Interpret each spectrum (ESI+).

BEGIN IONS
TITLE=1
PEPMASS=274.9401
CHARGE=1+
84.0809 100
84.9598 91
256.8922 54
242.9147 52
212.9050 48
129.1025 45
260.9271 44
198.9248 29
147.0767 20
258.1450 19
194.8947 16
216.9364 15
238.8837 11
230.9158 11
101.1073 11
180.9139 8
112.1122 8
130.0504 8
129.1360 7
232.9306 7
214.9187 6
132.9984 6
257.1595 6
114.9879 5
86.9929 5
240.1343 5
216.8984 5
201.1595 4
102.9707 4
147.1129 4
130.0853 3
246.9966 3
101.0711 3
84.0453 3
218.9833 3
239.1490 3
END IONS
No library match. No confident formula. Mass differences fit CH4O to 242.9147. The spectrum may be mixed. RT 0.5 min. Collision energy 32.

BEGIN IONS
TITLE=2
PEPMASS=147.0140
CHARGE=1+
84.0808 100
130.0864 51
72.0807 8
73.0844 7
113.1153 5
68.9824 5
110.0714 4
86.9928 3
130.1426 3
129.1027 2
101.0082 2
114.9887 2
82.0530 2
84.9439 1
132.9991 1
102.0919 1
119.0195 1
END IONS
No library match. No confident formula. The spectrum may be mixed. RT 0.5 min. Collision energy 32.

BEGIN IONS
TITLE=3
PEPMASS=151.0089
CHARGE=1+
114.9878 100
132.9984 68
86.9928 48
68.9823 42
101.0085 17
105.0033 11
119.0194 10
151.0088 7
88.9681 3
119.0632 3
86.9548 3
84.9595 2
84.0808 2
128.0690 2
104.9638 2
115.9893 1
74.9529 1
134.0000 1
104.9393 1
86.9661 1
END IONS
Probably not a sample metabolite as such: magnesium adduct ion, MgC2H7O6+. Estimated probability 0.72. RT 0.5 min. Collision energy 32.

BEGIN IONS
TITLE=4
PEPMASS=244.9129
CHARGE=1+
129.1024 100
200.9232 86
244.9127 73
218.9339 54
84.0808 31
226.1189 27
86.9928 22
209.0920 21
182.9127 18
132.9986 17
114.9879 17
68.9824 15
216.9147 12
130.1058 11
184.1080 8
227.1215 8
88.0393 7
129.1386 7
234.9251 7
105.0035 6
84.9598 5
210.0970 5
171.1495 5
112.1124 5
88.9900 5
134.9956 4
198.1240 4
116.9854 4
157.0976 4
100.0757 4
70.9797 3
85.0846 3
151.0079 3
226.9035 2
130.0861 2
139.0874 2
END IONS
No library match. No confident formula. Mass differences fit CO2 to 200.9232. RT 0.5 min. Collision energy 32.

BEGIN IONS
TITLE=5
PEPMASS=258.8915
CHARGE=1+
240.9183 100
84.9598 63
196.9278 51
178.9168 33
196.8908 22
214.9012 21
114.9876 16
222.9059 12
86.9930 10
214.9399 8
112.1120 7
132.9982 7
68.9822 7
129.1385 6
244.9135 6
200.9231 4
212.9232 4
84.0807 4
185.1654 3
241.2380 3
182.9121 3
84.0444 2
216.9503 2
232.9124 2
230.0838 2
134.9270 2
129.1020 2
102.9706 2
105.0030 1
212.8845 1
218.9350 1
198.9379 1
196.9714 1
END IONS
Likely inorganic or metal-containing ion. Estimated probability 0.80. The spectrum may be mixed. RT 0.5 min. Collision energy 32.

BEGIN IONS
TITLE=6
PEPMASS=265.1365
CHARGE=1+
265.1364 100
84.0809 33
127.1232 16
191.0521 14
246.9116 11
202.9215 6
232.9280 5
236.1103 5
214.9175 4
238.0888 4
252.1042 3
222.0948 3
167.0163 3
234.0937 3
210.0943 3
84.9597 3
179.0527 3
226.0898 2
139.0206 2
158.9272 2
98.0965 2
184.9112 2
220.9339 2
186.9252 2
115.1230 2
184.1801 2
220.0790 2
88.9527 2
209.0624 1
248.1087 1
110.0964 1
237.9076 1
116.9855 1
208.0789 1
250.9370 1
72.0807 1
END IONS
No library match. Formula candidates: C14H21N2OS+, score 0.39. By mass alone: 127.1232 C7H15N2+, 115.1230 C6H15N2+, 98.0965 C6H12N+, 84.0809 C5H10N+. RT 0.5 min. Collision energy 32.

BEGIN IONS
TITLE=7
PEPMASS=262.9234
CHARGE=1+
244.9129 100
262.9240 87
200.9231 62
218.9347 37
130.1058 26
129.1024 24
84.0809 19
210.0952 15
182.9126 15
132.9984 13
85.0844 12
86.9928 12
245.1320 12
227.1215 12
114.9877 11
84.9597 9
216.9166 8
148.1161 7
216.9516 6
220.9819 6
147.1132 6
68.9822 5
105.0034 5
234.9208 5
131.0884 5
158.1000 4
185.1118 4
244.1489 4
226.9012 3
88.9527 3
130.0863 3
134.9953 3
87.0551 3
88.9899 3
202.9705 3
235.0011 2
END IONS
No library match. No confident formula. Mass differences fit H2O to 244.9129, CO2 to 218.9347. RT 0.5 min. Collision energy 32.

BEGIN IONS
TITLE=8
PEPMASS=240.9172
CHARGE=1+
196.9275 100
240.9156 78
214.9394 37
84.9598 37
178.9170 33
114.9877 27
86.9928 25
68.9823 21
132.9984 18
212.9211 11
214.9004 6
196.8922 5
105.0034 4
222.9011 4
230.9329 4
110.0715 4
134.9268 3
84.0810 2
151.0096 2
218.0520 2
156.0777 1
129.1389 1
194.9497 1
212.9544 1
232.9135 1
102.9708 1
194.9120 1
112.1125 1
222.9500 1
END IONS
Likely inorganic or metal-containing ion. Estimated probability 0.80. RT 0.5 min. Collision energy 32.

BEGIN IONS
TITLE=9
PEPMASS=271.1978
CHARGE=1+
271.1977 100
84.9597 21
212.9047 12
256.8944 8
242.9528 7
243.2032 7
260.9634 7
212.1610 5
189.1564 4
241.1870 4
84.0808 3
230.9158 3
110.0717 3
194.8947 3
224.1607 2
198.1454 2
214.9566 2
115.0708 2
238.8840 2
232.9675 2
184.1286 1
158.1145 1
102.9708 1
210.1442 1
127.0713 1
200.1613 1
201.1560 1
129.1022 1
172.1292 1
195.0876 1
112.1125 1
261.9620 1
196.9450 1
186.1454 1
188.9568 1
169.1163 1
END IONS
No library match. No confident formula. Mass differences fit CO to 243.2032, CH2O to 241.1870. RT 0.5 min. Collision energy 32.

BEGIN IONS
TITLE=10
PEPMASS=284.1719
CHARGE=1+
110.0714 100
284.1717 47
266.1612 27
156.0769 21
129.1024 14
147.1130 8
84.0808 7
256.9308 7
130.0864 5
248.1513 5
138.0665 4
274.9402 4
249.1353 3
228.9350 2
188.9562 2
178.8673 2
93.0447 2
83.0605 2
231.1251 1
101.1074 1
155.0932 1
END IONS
Tentatively Histidinyl-Lysine, NCCCCC(NC(=O)C(N)Cc1c[nH]cn1)C(=O)O or a related isomer (C12H21N5O3, [M+H]+). Class: Carboxylic acids and derivatives. Estimated probability 0.54. RT 0.5 min. Collision energy 32.
Candidates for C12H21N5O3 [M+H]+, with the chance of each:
  Histidinyl-Lysine, NCCCCC(NC(=O)C(N)Cc1c[nH]cn1)C(=O)O 54%
  not listed 46%
Fragment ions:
  84.0808 = C5H10N+
  110.0714 = C5H8N3+ (C7H14N2O3 lost)
  129.1024 = C6H13N2O+ (C6H9N3O2 lost)
  130.0864 = C6H12NO2+ (C6H10N4O lost)
  147.1130 = C6H15N2O2+ (C6H7N3O lost)
  156.0769 = C6H10N3O2+ (C6H12N2O lost)
  248.1513 = C12H18N5O+ (2 H2O lost)
  266.1612 = C12H20N5O2+ (H2O lost)
  284.1717 = C12H22N5O3+ precursor

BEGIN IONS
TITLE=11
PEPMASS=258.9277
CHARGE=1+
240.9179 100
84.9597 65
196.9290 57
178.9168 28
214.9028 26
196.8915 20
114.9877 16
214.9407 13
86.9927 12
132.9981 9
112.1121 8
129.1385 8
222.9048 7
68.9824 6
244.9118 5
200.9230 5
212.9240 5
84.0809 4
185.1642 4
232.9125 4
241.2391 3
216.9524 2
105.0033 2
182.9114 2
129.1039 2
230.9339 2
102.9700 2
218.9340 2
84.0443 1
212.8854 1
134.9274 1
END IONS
Likely inorganic or metal-containing ion. Estimated probability 0.80. RT 0.5 min. Collision energy 32.

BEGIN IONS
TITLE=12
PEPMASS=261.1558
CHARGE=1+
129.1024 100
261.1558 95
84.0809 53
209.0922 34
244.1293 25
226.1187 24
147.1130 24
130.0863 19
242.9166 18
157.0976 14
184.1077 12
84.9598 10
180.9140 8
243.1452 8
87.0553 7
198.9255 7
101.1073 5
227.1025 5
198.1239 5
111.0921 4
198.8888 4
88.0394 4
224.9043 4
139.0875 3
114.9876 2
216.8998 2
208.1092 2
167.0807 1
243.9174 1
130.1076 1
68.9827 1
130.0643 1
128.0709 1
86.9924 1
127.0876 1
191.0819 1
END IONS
Tentatively Asparaginyl-Lysine, NCCCCC(NC(=O)C(N)CC(N)=O)C(=O)O or a related isomer (C10H20N4O4, [M+H]+). Estimated probability 0.62. RT 0.5 min. Collision energy 32.
Candidates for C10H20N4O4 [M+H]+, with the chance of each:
  Asparaginyl-Lysine, NCCCCC(NC(=O)C(N)CC(N)=O)C(=O)O 62%
  not listed 38%
Fragment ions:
  84.0809 = C5H10N+ (C5H11N3O4 lost)
  87.0553 = C3H7N2O+ (C7H14N2O3 lost)
  101.1073 = C5H13N2+ (C5H8N2O4 lost)
  111.0921 = C6H11N2+ (C4H10N2O4 lost)
  129.1024 = C6H13N2O+ (C4H8N2O3 lost)
  130.0863 = C6H12NO2+ (C4H9N3O2 lost)
  147.1130 = C6H15N2O2+ (C4H6N2O2 lost)
  157.0976 = C7H13N2O2+ (C3H8N2O2 lost)
  184.1077 = C8H14N3O2+ (C2H7NO2 lost)
  198.1239 = C9H16N3O2+ (CH5NO2 lost)
  226.1187 = C10H16N3O3+ (H2O + NH3 lost)
  243.1452 = C10H19N4O3+ (H2O lost)
  244.1293 = C10H18N3O4+ (NH3 lost)
  261.1558 = C10H21N4O4+ precursor

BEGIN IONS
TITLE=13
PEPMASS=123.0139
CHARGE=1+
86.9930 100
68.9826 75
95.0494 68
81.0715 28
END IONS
Probably not a sample metabolite as such: magnesium adduct ion, MgCH7O5+. Estimated probability 0.66. RT 0.5 min. Collision energy 32.

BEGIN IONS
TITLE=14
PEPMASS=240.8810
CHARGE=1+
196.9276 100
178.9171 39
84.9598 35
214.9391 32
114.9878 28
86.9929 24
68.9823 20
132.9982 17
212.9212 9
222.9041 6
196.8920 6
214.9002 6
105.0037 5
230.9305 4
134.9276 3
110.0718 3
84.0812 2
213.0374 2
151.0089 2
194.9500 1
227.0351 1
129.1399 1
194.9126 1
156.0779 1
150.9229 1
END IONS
Likely inorganic or metal-containing ion. Estimated probability 0.80. The spectrum may be mixed. RT 0.5 min. Collision energy 32.

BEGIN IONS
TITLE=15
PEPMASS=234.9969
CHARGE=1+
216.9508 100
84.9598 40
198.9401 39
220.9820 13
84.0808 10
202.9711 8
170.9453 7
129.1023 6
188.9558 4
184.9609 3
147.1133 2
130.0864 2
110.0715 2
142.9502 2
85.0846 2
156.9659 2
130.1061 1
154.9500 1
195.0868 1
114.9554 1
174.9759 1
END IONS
Likely inorganic or metal-containing ion. Estimated probability 0.80. The spectrum may be mixed. RT 0.5 min. Collision energy 32.

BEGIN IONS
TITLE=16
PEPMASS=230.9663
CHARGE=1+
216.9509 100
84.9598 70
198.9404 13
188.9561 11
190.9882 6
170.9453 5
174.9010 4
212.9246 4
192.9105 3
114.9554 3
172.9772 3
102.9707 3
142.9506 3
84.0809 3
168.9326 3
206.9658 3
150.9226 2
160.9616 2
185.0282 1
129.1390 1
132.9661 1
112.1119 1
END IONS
Likely inorganic or metal-containing ion. Estimated probability 0.80. RT 0.5 min. Collision energy 32.

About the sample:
Source: Homo sapiens
Instrument: Thermo Q Exactive HF-X Orbitrap
Clinical group: low semen quality
Birth outcome: Not-live birth
Material: seminal plasma
Sample metadata: seminal quality: LSQ
Title: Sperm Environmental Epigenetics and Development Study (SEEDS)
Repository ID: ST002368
